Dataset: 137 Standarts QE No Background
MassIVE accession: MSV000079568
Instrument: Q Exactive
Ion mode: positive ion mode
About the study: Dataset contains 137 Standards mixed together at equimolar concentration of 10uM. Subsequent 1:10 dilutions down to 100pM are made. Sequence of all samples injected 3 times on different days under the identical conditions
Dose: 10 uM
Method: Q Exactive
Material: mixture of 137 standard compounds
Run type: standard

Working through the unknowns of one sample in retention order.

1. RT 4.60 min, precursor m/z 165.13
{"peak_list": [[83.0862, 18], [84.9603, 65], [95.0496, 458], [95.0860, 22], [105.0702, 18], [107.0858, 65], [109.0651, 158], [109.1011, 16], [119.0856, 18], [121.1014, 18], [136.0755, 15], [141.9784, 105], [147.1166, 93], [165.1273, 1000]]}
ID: Not annotated.

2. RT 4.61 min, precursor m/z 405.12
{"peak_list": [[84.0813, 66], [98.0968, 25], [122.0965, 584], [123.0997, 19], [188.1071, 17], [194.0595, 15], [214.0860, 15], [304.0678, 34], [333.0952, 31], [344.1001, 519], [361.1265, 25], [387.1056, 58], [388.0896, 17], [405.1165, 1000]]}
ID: Fragments with one fitting formula: 122.0965 C8H12N+, 84.0813 C5H10N+.

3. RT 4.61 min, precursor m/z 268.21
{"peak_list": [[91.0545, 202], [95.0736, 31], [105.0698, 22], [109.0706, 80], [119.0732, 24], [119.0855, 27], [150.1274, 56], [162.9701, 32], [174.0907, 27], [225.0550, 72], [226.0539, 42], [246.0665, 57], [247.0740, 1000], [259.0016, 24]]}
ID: Fragments with one fitting formula: 150.1274 C10H16N+.
